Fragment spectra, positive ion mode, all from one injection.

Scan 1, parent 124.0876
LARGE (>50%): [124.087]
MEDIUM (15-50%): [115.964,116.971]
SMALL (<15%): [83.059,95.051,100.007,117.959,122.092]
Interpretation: Best ion formula, uncertain: C6H10N3+. RT 484 s.

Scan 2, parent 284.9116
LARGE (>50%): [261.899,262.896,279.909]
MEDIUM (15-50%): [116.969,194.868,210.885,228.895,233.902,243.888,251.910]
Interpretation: Reads as inorganic or metal-containing ion. (p = 0.65). RT 474 s.

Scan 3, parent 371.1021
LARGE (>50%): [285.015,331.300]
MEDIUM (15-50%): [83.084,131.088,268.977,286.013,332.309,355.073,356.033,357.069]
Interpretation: Reads as siloxane background ion. A better scan would help confirm this. (p = 0.93). RT 479 s.

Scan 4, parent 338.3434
LARGE (>50%): [338.344 [C22H44NO+ (precursor)]]
MEDIUM (15-50%): [83.086 [C6H11+],97.102 [C7H13+],303.306 [C22H39+ loss of H2O + NH3],321.317 [C22H41O+ loss of NH3]]
SMALL (<15%): [95.086 [C7H11+],111.117 [C8H15+],114.092 [C6H12NO+],128.108 [C7H14NO+],135.119]
Interpretation: A weak lead: FA 22:1 amide, C22H43NO, [M+H]+. (p = 0.50). RT 491 s.

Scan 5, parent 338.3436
LARGE (>50%): [338.343 [C22H44NO+ (precursor)]]
MEDIUM (15-50%): [83.085 [C6H11+],97.102 [C7H13+],125.134,303.308,321.319]
SMALL (<15%): [95.086 [C7H11+],111.118 [C8H15+],149.132 [C11H17+],170.155 [C10H20NO+]]
Interpretation: Ion C22H44NO+, likely [M+H]+ of C22H43NO; structure open. (p = 0.76). RT 489 s.

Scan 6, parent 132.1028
LARGE (>50%): [86.098 [C5H12N+ loss of CH2O2]]
MEDIUM (15-50%): [97.010,106.014,115.966,132.103 [C6H14NO2+ (precursor)]]
SMALL (<15%): [79.995,88.004,92.949,98.009,101.014]
Interpretation: Ion C6H14NO2+, likely [M+H]+ of C6H13NO2; structure open. Likely class: Carboxylic acids and derivatives. A better scan would help confirm this. (p = 0.89). RT 509 s.
Ranked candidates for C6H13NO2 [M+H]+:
  Leucine, CC(C)CC(N)C(=O)O: 0.11
  Isoleucine, CCC(C)C(N)C(=O)O: 0.05
  Norleucine, CCCCC(N)C(=O)O: 0.03
  something else: 0.81

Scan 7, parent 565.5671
LARGE (>50%): [282.281 [C18H36NO+],310.314,565.569 [C36H73N2O2+ (precursor)]]
MEDIUM (15-50%): [281.297 [C18H37N2+],299.306 [C18H39N2O+],309.328 [C20H41N2+],311.316,327.340 [C20H43N2O+]]
SMALL (<15%): [283.290,328.348]
Interpretation: Likely N-[2-(hexadecanoylamino)ethyl]octadecanamide, CCCCCCCCCCCCCCCCCC(=O)NCCNC(=O)CCCCCCCCCCCCCCC or a close isomer (C36H72N2O2, [M+H]+). (p = 0.72). RT 509 s.
Ranked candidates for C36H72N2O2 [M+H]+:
  N-[2-(hexadecanoylamino)ethyl]octadecanamide, CCCCCCCCCCCCCCCCCC(=O)NCCNC(=O)CCCCCCCCCCCCCCC: 0.72
  something else: 0.28

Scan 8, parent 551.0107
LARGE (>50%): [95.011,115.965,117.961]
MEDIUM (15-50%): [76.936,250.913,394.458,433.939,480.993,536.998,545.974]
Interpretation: Reads as inorganic or metal-containing ion. (p = 0.65). RT 501 s.

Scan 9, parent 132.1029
LARGE (>50%): [86.096 [C5H12N+ loss of CH2O2]]
MEDIUM (15-50%): [97.009,115.964,132.102 [C6H14NO2+ (precursor)]]
SMALL (<15%): [89.002,98.003,106.015,107.014,109.018,120.029]
Interpretation: Ion C6H14NO2+, likely [M+H]+ of C6H13NO2; structure open. A better scan would help confirm this. (p = 0.90). RT 475 s.
Ranked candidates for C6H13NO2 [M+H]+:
  Leucine, CC(C)CC(N)C(=O)O: 0.18
  Isoleucine, CCC(C)C(N)C(=O)O: 0.06
  something else: 0.76

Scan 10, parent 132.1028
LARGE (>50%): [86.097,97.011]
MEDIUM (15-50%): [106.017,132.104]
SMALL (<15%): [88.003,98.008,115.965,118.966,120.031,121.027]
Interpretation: The ion is C6H14NO2+. A better scan would help confirm this. RT 508 s.

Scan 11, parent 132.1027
LARGE (>50%): [86.097 [C5H12N+ loss of CH2O2]]
MEDIUM (15-50%): [115.965,132.102 [C6H14NO2+ (precursor)]]
SMALL (<15%): [88.004,89.004,97.007,98.003,106.015,112.968,121.968]
Interpretation: Tentatively Leucine, CC(C)CC(N)C(=O)O or a related isomer (C6H13NO2, [M+H]+). Likely class: Carboxylic acids and derivatives. A better scan would help confirm this. (p = 0.64). RT 510 s.
Ranked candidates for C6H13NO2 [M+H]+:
  Leucine, CC(C)CC(N)C(=O)O: 0.64
  Isoleucine, CCC(C)C(N)C(=O)O: 0.05
  something else: 0.31

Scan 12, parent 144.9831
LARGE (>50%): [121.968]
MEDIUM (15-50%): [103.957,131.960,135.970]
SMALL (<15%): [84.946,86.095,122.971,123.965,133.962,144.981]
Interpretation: Reads as chromium adduct ion (CrC2H7NO3+). (p = 0.86). RT 476 s.

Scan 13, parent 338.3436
LARGE (>50%): [338.344 [C22H44NO+ (precursor)]]
MEDIUM (15-50%): [83.086 [C6H11+],97.101 [C7H13+],303.308,321.317 [C22H41O+ loss of NH3]]
SMALL (<15%): [95.086 [C7H11+],109.102 [C8H13+],111.117 [C8H15+],114.093,128.108 [C7H14NO+]]
Interpretation: A weak lead: FA 22:1 amide, C22H43NO, [M+H]+. (p = 0.50). RT 491 s.

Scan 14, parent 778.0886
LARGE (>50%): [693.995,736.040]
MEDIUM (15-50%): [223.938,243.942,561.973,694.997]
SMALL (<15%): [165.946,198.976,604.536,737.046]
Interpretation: Neutral losses: C3H6 to 736.040. Formula: undetermined. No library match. RT 492 s.

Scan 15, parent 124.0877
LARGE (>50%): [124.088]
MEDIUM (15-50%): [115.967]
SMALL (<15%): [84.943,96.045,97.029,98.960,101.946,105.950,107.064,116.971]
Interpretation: Reads as inorganic or metal-containing ion. (p = 0.80). RT 484 s.

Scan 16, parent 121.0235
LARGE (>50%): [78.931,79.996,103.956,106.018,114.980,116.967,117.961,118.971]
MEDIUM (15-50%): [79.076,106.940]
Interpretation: Reads as inorganic or metal-containing ion. (p = 0.65). RT 505 s.

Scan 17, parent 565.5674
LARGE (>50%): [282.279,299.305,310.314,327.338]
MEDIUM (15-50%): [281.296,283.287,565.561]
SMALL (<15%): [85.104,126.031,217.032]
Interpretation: Ion C36H73N2O2+, likely [M+H]+ of C36H72N2O2; structure open. RT 493 s.

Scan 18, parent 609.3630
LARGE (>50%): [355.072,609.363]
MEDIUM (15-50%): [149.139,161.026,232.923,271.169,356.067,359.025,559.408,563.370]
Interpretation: Formula: undetermined. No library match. RT 474 s.

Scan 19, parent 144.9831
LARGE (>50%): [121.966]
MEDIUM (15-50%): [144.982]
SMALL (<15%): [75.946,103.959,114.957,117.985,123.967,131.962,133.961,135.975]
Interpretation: Reads as inorganic or metal-containing ion. A better scan would help confirm this. (p = 0.76). RT 483 s.

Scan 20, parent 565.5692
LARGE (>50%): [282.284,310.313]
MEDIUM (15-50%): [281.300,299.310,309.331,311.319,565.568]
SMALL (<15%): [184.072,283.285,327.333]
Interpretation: Best ion formula, uncertain: C36H73N2O2+. RT 492 s.

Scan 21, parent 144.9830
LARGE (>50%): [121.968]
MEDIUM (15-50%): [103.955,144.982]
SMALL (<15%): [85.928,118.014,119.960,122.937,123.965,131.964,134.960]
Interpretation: Reads as inorganic or metal-containing ion. (p = 0.80). RT 481 s.

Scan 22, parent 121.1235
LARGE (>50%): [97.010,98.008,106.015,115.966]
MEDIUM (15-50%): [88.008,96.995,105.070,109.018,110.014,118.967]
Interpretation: Formula: undetermined. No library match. RT 507 s.

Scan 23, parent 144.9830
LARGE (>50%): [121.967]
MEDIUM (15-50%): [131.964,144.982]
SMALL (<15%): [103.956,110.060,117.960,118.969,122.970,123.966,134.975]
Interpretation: Reads as inorganic or metal-containing ion. (p = 0.80). RT 482 s.

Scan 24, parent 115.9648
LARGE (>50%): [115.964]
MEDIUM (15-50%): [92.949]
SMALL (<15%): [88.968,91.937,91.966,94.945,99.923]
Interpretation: Reads as inorganic or metal-containing ion. (p = 0.65). RT 477 s.

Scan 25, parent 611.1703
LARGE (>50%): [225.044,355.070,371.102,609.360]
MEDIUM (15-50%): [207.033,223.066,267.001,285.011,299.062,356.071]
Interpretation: Reads as siloxane background ion. (p = 0.95). RT 479 s.

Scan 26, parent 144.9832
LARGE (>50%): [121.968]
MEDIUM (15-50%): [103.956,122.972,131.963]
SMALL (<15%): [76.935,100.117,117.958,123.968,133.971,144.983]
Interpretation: Reads as inorganic or metal-containing ion. (p = 0.80). RT 477 s.

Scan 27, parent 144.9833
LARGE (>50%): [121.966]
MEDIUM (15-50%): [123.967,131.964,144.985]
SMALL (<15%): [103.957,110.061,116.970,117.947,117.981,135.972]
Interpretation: Reads as inorganic or metal-containing ion. (p = 0.80). RT 475 s.

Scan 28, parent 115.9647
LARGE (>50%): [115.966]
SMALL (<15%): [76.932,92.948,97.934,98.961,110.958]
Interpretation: Reads as inorganic or metal-containing ion. (p = 0.65). RT 476 s.

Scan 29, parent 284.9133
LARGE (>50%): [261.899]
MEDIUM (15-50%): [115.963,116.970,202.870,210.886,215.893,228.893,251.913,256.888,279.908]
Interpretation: Reads as inorganic or metal-containing ion. (p = 0.65). RT 480 s.

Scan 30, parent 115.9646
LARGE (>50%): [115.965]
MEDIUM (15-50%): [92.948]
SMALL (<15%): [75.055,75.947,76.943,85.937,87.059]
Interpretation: Reads as inorganic or metal-containing ion. (p = 0.65). RT 475 s.

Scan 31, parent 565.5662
LARGE (>50%): [282.279 [C18H36NO+],310.311 [C20H40NO+],327.342,565.568 [C36H73N2O2+ (precursor)]]
MEDIUM (15-50%): [281.296 [C18H37N2+],283.285,299.309,300.308,311.321]
SMALL (<15%): [81.069]
Interpretation: Likely N-[2-(hexadecanoylamino)ethyl]octadecanamide, CCCCCCCCCCCCCCCCCC(=O)NCCNC(=O)CCCCCCCCCCCCCCC or a close isomer (C36H72N2O2, [M+H]+). Likely class: Fatty Acyls. A better scan would help confirm this. (p = 0.71). RT 493 s.
Ranked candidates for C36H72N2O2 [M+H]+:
  N-[2-(hexadecanoylamino)ethyl]octadecanamide, CCCCCCCCCCCCCCCCCC(=O)NCCNC(=O)CCCCCCCCCCCCCCC: 0.71
  something else: 0.29

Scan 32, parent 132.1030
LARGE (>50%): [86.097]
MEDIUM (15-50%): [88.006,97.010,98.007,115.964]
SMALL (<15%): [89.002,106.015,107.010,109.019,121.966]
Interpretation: The ion is C6H14NO2+. A better scan would help confirm this. Much of the strong signal is not assigned to this ion. RT 475 s.

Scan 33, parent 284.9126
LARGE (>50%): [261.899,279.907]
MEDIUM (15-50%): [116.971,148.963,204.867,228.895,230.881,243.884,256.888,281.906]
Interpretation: Reads as inorganic or metal-containing ion. (p = 0.65). RT 482 s.

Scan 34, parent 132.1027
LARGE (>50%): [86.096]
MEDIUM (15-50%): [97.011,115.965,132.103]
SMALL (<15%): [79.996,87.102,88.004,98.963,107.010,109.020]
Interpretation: The ion is C6H14NO2+. A better scan would help confirm this. RT 478 s.

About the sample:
Acquired on: maXis
Run type: pooled QC
Study: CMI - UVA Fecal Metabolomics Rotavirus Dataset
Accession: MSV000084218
